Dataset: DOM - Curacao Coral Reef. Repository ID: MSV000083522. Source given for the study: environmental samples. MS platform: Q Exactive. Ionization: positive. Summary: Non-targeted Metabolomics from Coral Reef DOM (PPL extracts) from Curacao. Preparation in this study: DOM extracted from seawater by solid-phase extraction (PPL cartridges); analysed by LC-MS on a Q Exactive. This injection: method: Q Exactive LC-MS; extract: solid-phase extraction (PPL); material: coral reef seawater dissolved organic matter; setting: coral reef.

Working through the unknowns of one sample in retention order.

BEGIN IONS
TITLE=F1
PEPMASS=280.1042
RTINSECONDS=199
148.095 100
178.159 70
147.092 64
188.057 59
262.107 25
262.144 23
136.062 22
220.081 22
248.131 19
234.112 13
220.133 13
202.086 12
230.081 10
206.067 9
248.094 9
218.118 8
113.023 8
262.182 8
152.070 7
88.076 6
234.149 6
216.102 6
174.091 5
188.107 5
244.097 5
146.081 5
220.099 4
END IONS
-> Ion formula C11H14N5O4+; adduct and structure open. A better scan would help confirm this.

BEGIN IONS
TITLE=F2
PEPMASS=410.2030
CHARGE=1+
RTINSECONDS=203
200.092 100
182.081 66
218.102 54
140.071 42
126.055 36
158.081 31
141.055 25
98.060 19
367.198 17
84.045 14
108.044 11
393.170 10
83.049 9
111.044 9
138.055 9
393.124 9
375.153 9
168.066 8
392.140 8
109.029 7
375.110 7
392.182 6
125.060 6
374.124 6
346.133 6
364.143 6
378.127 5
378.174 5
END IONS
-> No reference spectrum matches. Ranked ion formulas (unconfirmed): C17H32NO10+, score 0.24. Fragments with one fitting formula: 168.066 C8H10NO3+, 158.081 C7H12NO3+, 141.055 C7H9O3+, 140.071 C7H10NO2+, 138.055 C7H8NO2+, 126.055 C6H8NO2+, 125.060 C7H9O2+, 111.044 C6H7O2+, 109.029 C6H5O2+, 108.044 C6H6NO+, 98.060 C5H8NO+, 84.045 C4H6NO+, 83.049 C5H7O+.

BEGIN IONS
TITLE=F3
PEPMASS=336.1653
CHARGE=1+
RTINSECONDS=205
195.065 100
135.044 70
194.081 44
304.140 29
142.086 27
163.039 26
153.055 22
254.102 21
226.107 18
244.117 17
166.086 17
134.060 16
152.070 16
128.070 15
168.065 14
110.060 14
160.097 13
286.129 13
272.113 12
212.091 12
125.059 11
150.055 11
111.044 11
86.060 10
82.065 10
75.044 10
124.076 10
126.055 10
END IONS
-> Probably not a sample metabolite as such: calcium adduct ion, CaC9H29N4O5Na+. Estimated probability 0.53.

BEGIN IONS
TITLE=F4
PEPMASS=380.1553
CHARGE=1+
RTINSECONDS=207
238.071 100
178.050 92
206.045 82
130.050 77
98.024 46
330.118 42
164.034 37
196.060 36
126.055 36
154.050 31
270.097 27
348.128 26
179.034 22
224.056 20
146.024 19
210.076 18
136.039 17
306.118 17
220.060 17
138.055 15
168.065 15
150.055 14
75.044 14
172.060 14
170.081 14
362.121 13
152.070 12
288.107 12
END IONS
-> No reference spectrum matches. No formula scored well. Mass differences fit CH4O to 348.128. Fragments with one fitting formula: 172.060 C7H10NO4+, 170.081 C8H12NO3+, 168.065 C8H10NO3+, 154.050 C7H8NO3+, 152.070 C8H10NO2+, 138.055 C7H8NO2+, 130.050 C5H8NO3+, 126.055 C6H8NO2+, 98.024 C4H4NO2+, 75.044 C3H7O2+.

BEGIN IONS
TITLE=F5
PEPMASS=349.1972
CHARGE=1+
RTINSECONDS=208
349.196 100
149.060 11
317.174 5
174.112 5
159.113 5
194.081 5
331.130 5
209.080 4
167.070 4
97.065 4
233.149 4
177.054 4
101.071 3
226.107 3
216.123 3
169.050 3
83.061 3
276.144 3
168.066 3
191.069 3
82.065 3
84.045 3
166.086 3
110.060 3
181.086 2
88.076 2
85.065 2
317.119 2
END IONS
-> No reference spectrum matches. No formula scored well. Fragments with one fitting formula: 174.112 C8H16NO3+, 169.050 C8H9O4+, 167.070 C9H11O3+, 159.113 C7H15N2O2+, 110.060 C6H8NO+, 101.071 C4H9N2O+, 97.065 C6H9O+, 88.076 C4H10NO+, 85.065 C5H9O+, 84.045 C4H6NO+, 83.061 C4H7N2+, 82.065 C5H8N+. Commonly read as 84.045 (glutamate or glutamine fragment), though other structures fit.

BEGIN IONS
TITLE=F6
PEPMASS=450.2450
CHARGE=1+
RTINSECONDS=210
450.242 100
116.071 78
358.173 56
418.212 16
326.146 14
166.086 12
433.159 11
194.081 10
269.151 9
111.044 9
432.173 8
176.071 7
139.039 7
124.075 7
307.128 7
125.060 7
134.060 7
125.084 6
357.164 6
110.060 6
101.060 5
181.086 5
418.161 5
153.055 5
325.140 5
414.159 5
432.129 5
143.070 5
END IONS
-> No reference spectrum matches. No formula scored well. Fragments with one fitting formula: 153.055 C8H9O3+, 143.070 C7H11O3+, 139.039 C7H7O3+, 125.060 C7H9O2+, 124.075 C7H10NO+, 116.071 C5H10NO2+, 111.044 C6H7O2+, 110.060 C6H8NO+, 101.060 C5H9O2+.

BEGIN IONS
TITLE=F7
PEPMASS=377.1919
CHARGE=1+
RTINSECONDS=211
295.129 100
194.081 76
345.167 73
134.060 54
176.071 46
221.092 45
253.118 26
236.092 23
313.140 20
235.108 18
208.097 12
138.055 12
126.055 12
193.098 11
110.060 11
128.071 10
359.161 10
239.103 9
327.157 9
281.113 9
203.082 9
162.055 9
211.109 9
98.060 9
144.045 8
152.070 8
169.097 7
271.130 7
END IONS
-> C16H29N2O8+; most likely C16H28N2O8 as [M+H]+. No structure assigned. Estimated probability 0.88.
Peak assignments: m/z 313.140 C14H21N2O6+ (loss of C2H8O2); m/z 295.129 C14H19N2O5+ (loss of C2H10O3); m/z 281.113 C13H17N2O5+ (loss of C3H12O3); m/z 211.109 C10H15N2O3+; m/z 203.082 C11H11N2O2+; m/z 194.081 C10H12NO3+; m/z 193.098 C10H13N2O2+; m/z 176.071 C10H10NO2+; m/z 169.097 C8H13N2O2+; m/z 162.055 C9H8NO2+; m/z 152.070 C8H10NO2+; m/z 144.045 C9H6NO+; m/z 138.055 C7H8NO2+; m/z 134.060 C8H8NO+; m/z 128.071 C6H10NO2+; m/z 126.055 C6H8NO2+; m/z 110.060 C6H8NO+; m/z 98.060 C5H8NO+

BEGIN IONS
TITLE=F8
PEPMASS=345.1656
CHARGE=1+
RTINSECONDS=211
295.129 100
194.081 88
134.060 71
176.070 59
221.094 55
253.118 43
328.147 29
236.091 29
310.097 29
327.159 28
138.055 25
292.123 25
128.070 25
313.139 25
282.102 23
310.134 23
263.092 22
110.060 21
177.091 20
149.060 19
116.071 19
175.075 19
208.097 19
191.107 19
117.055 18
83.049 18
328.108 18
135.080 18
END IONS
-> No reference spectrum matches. Ranked ion formulas (unconfirmed): C15H25N2O7+, score 0.22. Mass differences fit CH4O to 313.139. Fragments with one fitting formula: 138.055 C7H8NO2+, 135.080 C9H11O+, 128.070 C6H10NO2+, 117.055 C5H9O3+, 116.071 C5H10NO2+, 110.060 C6H8NO+, 83.049 C5H7O+.

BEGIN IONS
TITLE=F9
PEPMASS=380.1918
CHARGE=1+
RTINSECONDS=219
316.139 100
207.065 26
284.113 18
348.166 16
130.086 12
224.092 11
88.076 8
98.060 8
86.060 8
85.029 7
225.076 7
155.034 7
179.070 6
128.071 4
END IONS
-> C16H30NO9+; most likely C16H29NO9 as [M+H]+. No structure assigned. Estimated probability 0.87.
Peak assignments: m/z 348.166 C15H26NO8+ (loss of CH4O); m/z 316.139 C14H22NO7+ (loss of C2H8O2); m/z 284.113 C13H18NO6+ (loss of C3H12O3); m/z 207.065 C11H11O4+; m/z 179.070 C10H11O3+; m/z 155.034 C7H7O4+; m/z 130.086 C6H12NO2+; m/z 128.071 C6H10NO2+; m/z 98.060 C5H8NO+; m/z 88.076 C4H10NO+; m/z 86.060 C4H8NO+; m/z 85.029 C4H5O2+

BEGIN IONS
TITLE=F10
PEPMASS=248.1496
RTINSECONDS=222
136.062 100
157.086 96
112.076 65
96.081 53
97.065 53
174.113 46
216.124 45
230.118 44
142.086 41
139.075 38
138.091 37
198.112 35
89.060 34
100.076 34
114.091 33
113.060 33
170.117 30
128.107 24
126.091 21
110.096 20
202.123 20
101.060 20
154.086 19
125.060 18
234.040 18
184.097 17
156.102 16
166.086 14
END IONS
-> C11H22NO5+; most likely C11H21NO5 as [M+H]+. No structure assigned. Estimated probability 0.93.
Peak assignments: m/z 216.124 C10H18NO4+ (loss of CH4O); m/z 198.112 C10H16NO3+ (loss of CH6O2); m/z 184.097 C9H14NO3+ (loss of C2H8O2); m/z 174.113 C8H16NO3+ (loss of C3H6O2); m/z 170.117 C9H16NO2+ (loss of C2H6O3); m/z 166.086 C9H12NO2+ (loss of C2H10O3); m/z 157.086 C8H13O3+ (loss of C3H9NO2); m/z 156.102 C8H14NO2+ (loss of C3H8O3); m/z 154.086 C8H12NO2+ (loss of C3H10O3); m/z 142.086 C7H12NO2+; m/z 139.075 C8H11O2+; m/z 138.091 C8H12NO+; m/z 128.107 C7H14NO+; m/z 126.091 C7H12NO+; m/z 125.060 C7H9O2+; m/z 114.091 C6H12NO+; m/z 113.060 C6H9O2+; m/z 112.076 C6H10NO+; m/z 110.096 C7H12N+; m/z 101.060 C5H9O2+; m/z 100.076 C5H10NO+; m/z 97.065 C6H9O+; m/z 96.081 C6H10N+; m/z 89.060 C4H9O2+

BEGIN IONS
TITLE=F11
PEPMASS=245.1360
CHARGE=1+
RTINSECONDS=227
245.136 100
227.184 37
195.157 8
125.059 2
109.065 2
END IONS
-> Ion formula C10H22NaO5+; adduct and structure open. This ion alone may not settle the call.

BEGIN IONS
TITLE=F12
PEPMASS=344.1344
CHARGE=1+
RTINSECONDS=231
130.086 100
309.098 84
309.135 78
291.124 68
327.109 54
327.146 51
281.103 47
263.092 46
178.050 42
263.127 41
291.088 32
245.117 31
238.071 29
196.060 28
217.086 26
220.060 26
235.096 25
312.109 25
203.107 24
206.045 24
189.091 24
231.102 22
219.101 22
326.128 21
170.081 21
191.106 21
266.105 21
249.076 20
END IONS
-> Ion formula C15H22NO8+; adduct and structure open.

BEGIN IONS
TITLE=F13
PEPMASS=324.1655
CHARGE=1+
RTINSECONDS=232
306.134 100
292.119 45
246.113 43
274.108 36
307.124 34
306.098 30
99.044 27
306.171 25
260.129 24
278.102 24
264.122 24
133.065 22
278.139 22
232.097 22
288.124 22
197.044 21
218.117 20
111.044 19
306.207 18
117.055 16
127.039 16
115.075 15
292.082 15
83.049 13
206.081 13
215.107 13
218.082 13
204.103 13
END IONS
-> Ion formula probably C13H26NO8+. This spectrum alone may not be enough to confirm it.

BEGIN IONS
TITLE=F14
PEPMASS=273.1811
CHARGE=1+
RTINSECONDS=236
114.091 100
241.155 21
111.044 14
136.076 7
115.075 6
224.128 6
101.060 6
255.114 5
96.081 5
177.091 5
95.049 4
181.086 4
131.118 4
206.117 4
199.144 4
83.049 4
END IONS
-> C13H25N2O4+; most likely C13H24N2O4 as [M+H]+. No structure assigned. Class: Fatty Acyls. Estimated probability 0.95.
Candidates for C13H24N2O4 [M+H]+, with the chance of each: NC(=O)CCCCCNC(=O)CCCCCC(=O)O (in silico) 0.07; COC(=O)CCCCC(=O)NCCCCCC(N)=O (in silico) 0.05; something else 0.88
Peak assignments: m/z 241.155 C12H21N2O3+ (loss of CH4O); m/z 224.128 C12H18NO3+ (loss of CH7NO); m/z 206.117 C12H16NO2+ (loss of CH9NO2); m/z 199.144 C10H19N2O2+ (loss of C3H6O2); m/z 181.086 C10H13O3+ (loss of C3H12N2O); m/z 177.091 C11H13O2+ (loss of C2H12N2O2); m/z 136.076 C8H10NO+; m/z 131.118 C6H15N2O+; m/z 115.075 C6H11O2+; m/z 114.091 C6H12NO+; m/z 111.044 C6H7O2+; m/z 101.060 C5H9O2+; m/z 96.081 C6H10N+; m/z 95.049 C6H7O+; m/z 83.049 C5H7O+

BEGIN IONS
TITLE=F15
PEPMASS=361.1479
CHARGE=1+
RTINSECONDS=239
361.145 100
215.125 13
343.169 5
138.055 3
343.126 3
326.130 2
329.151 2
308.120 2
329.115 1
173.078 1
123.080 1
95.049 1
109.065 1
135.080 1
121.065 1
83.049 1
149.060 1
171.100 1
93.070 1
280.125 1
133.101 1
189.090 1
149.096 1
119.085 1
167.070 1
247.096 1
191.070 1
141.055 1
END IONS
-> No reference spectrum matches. No formula scored well. Fragments with one fitting formula: 167.070 C9H11O3+, 149.096 C10H13O+, 141.055 C7H9O3+, 138.055 C7H8NO2+, 135.080 C9H11O+, 133.101 C10H13+, 123.080 C8H11O+, 121.065 C8H9O+, 119.085 C9H11+, 109.065 C7H9O+, 95.049 C6H7O+, 93.070 C7H9+, 83.049 C5H7O+.

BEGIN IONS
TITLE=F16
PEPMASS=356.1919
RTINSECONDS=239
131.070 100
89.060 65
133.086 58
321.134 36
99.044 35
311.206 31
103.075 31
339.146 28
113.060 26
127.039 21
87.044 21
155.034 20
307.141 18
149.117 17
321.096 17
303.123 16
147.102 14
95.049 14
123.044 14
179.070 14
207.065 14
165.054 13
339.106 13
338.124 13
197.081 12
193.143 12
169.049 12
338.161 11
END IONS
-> C14H30NO9+; most likely C14H26O9 as [M+NH4]+. No structure assigned. Class: Carboxylic acids and derivatives. A better scan would help confirm this. Estimated probability 0.90.
Peak assignments: m/z 193.143 C9H21O4+; m/z 179.070 C10H11O3+; m/z 169.049 C8H9O4+; m/z 165.054 C9H9O3+; m/z 155.034 C7H7O4+; m/z 149.117 C7H17O3+; m/z 147.102 C7H15O3+; m/z 133.086 C6H13O3+; m/z 131.070 C6H11O3+; m/z 127.039 C6H7O3+; m/z 123.044 C7H7O2+; m/z 113.060 C6H9O2+; m/z 103.075 C5H11O2+; m/z 99.044 C5H7O2+; m/z 95.049 C6H7O+; m/z 89.060 C4H9O2+; m/z 87.044 C4H7O2+

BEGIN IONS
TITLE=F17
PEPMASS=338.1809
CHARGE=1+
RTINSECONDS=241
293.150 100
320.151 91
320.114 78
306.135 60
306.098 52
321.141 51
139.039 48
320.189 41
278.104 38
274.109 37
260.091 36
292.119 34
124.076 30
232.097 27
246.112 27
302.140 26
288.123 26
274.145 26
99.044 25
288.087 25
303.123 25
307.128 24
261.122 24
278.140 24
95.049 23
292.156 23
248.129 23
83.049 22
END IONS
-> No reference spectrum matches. No formula scored well. Fragments with one fitting formula: 124.076 C7H10NO+, 99.044 C5H7O2+, 95.049 C6H7O+, 83.049 C5H7O+.

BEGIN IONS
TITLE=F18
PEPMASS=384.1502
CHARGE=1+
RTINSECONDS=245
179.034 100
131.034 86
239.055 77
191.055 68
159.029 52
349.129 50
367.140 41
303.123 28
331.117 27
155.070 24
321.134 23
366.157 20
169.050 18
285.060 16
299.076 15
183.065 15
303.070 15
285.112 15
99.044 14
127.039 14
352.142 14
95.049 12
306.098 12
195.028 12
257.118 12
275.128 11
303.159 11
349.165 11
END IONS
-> C14H26NO11+; most likely C14H22O11 as [M+NH4]+. No structure assigned. Estimated probability 0.89.
Peak assignments: m/z 299.076 C13H15O8+ (loss of CH11NO3); m/z 285.060 C12H13O8+ (loss of C2H13NO3); m/z 239.055 C11H11O6+; m/z 195.028 C9H7O5+; m/z 191.055 C7H11O6+; m/z 183.065 C9H11O4+; m/z 179.034 C9H7O4+; m/z 169.050 C8H9O4+; m/z 159.029 C6H7O5+; m/z 155.070 C8H11O3+; m/z 131.034 C5H7O4+; m/z 127.039 C6H7O3+; m/z 99.044 C5H7O2+; m/z 95.049 C6H7O+

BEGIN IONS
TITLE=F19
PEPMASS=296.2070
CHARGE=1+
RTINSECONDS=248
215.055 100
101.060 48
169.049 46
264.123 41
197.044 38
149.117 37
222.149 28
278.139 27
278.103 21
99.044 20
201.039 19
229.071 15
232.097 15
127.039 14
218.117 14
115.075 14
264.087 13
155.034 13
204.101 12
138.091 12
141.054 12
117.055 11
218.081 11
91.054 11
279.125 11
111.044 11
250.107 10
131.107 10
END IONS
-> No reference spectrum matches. No formula scored well. Fragments with one fitting formula: 149.117 C7H17O3+, 131.107 C7H15O2+, 91.054 C7H7+.
